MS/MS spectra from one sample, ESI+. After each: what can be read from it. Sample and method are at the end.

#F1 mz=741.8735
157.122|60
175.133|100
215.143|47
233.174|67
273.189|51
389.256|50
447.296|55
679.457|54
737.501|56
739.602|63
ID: Fragments with one fitting formula: 157.122 C9H17O2+. tR 715 s.

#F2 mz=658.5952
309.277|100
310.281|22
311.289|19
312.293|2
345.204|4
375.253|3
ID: Ion formula probably C39H80NO6+. tR 701 s.
Annotated peaks: m/z 309.277 C20H37O2+
Chance of each structure for C39H76O6 [M+NH4]+: 0.15 CCCCCCCCC=CCCCCCCCC(=O)OCCOCCOCCOCCOCCCCCCCCCCCCC (in silico); 0.85 not listed

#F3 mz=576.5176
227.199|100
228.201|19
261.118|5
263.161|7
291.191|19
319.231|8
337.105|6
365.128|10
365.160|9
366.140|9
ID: C33H70NO6+; most likely C33H66O6 as [M+NH4]+. No structure assigned. Likely class: Fatty Acyls. tR 702 s.
Annotated peaks: m/z 227.199 C14H27O2+
Chance of each structure for C33H66O6 [M+NH4]+: 0.51 2-[2-[2-(2-tridecoxyethoxy)ethoxy]ethoxy]ethyl dodecanoate, CCCCCCCCCCCCCOCCOCCOCCOCCOC(=O)CCCCCCCCCCC; 0.49 not listed

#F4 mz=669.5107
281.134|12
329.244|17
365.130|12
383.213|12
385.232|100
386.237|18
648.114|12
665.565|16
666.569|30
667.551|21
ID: Ion formula probably C42H69O6+. A better scan would help confirm this. Some main peaks are unassigned, so the spectrum may be mixed. tR 710 s.

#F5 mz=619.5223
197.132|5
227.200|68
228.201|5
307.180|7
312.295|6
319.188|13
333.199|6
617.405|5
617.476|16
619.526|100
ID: Ion formula probably C37H72NaO5+. Another ion of the same compound would help confirm this. tR 698 s.
Annotated peaks: m/z 619.526 C37H72NaO5+ (precursor); m/z 227.200 C14H27O2+; m/z 197.132 C15H17+

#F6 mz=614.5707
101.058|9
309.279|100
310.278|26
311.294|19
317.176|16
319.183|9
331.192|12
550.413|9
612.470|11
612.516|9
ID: Ion formula probably C37H76NO5+. tR 696 s.
Annotated peaks: m/z 311.294 C20H39O2+; m/z 309.279 C20H37O2+

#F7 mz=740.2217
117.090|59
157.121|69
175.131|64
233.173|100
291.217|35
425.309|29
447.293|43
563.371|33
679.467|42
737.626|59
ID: No confident match or formula. tR 720 s.

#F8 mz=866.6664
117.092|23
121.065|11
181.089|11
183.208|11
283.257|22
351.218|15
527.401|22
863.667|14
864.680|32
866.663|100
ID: Ion formula probably C48H93NNaO10+. Another ion of the same compound would help confirm this. tR 691 s.

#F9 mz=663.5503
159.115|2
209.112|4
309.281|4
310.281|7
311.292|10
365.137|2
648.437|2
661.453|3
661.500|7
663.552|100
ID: Ion formula probably C41H75O6+. A better scan would help confirm this. tR 716 s.

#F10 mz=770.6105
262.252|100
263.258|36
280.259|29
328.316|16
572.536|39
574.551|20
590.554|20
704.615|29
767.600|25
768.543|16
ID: C44H84NO9+; most likely C44H83NO9 as [M+H]+. No structure assigned. tR 714 s.

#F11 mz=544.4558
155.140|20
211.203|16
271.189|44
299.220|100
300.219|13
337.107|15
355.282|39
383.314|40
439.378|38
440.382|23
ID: C31H62NO6+; most likely C31H58O6 as [M+NH4]+. No structure assigned. Likely class: Glycerolipids. A better scan would help confirm this. tR 709 s.
Annotated peaks: m/z 439.378 C27H51O4+; m/z 383.314 C23H43O4+; m/z 355.282 C21H39O4+; m/z 299.220 C17H31O4+; m/z 271.189 C15H27O4+

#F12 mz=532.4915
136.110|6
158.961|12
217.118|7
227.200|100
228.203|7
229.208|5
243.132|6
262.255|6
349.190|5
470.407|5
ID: C31H66NO5+; most likely C31H62O5 as [M+NH4]+. No structure assigned. A better scan would help confirm this. tR 701 s.
Annotated peaks: m/z 227.200 C14H27O2+
Chance of each structure for C31H62O5 [M+NH4]+: 0.44 2-[2-(2-tridecoxyethoxy)ethoxy]ethyl dodecanoate, CCCCCCCCCCCCCOCCOCCOCCOC(=O)CCCCCCCCCCC; 0.56 not listed

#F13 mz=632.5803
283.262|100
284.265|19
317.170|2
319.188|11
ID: Tentatively CCCCCCCCCCCCCCCC(=O)OCCOCCOCCOCCOCCCCCCCCCCCCC or a related isomer (C37H74O6, [M+NH4]+). Likely class: Fatty Acyls. tR 713 s.
Annotated peaks: m/z 283.262 C18H35O2+
Chance of each structure for C37H74O6 [M+NH4]+: 0.39 CCCCCCCCCCCCCCCC(=O)OCCOCCOCCOCCOCCCCCCCCCCCCC; 0.61 not listed

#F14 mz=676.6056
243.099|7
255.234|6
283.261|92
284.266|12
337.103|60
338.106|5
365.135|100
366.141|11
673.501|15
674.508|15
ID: Ion formula probably C39H82NO7+. tR 714 s.

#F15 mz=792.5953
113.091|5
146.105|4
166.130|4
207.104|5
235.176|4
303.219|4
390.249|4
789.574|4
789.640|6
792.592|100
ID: The ion is C44H83NNaO9+. Another ion of the same compound would help confirm this. tR 714 s.

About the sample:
Source: Homo sapiens
Acquired on: maXis
Study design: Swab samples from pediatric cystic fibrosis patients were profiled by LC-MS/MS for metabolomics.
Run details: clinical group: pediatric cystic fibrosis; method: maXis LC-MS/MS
Project: Pediatric CF samples
